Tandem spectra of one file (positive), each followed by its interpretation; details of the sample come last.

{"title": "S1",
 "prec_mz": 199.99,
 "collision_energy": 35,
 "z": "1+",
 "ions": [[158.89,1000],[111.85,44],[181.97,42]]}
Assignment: Reads as inorganic or metal-containing ion. RT = 405 s

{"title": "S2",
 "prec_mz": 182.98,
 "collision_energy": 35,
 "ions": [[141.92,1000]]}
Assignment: Reads as inorganic or metal-containing ion. RT = 414 s

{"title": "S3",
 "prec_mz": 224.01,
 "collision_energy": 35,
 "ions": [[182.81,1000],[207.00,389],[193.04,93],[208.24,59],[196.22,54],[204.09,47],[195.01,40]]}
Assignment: Reads as inorganic or metal-containing ion. A better scan would help confirm this. RT = 414 s

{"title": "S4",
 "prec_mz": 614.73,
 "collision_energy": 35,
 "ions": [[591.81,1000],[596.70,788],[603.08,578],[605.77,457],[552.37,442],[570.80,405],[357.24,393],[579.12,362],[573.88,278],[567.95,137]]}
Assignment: Reads as inorganic or metal-containing ion. RT = 422 s

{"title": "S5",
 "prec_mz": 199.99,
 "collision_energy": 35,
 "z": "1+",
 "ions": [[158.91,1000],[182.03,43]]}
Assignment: Reads as inorganic or metal-containing ion. RT = 431 s

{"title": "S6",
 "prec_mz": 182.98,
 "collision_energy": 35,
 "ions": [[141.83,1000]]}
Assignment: Reads as inorganic or metal-containing ion. RT = 439 s

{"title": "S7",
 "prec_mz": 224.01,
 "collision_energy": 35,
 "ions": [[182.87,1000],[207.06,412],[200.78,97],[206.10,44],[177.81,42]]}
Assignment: Reads as inorganic or metal-containing ion. A better scan would help confirm this. RT = 440 s

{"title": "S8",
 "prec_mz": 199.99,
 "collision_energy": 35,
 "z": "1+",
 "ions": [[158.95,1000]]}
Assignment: Reads as inorganic or metal-containing ion. RT = 460 s

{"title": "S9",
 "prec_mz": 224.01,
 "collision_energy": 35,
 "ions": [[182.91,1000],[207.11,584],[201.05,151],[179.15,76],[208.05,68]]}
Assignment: Reads as inorganic or metal-containing ion. A better scan would help confirm this. RT = 466 s

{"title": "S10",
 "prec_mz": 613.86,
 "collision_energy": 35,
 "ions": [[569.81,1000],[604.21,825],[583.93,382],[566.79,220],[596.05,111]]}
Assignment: Reads as inorganic or metal-containing ion. RT = 474 s

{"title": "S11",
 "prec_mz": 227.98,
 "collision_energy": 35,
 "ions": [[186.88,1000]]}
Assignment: Reads as inorganic or metal-containing ion. RT = 476 s

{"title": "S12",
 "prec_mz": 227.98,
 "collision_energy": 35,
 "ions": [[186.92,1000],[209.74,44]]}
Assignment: Reads as inorganic or metal-containing ion. A better scan would help confirm this. RT = 479 s

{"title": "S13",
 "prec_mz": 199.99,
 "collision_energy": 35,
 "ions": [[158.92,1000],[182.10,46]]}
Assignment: Reads as inorganic or metal-containing ion. RT = 489 s

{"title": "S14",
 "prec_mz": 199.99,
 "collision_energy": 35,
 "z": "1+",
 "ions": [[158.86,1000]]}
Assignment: Reads as inorganic or metal-containing ion. RT = 491 s

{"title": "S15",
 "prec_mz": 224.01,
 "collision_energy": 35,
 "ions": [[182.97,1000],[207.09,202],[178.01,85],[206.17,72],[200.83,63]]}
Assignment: Reads as inorganic or metal-containing ion. A better scan would help confirm this. RT = 500 s

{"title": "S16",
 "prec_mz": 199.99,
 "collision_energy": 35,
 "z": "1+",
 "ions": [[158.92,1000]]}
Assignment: Reads as inorganic or metal-containing ion. RT = 518 s

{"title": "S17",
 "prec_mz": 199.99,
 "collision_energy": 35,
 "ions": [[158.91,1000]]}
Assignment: Reads as inorganic or metal-containing ion. RT = 520 s

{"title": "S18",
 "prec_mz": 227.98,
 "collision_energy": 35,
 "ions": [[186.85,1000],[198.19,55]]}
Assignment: Reads as inorganic or metal-containing ion. RT = 531 s

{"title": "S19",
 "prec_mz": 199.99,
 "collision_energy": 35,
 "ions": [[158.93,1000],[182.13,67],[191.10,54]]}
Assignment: Reads as inorganic or metal-containing ion. RT = 546 s

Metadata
Listed for the study as a whole: food metagenome, blank sample
Instrument: LTQ-FT (Thermo Fisher Scientific)
Sample metadata: food: Tofu; organism: food metagenome
Data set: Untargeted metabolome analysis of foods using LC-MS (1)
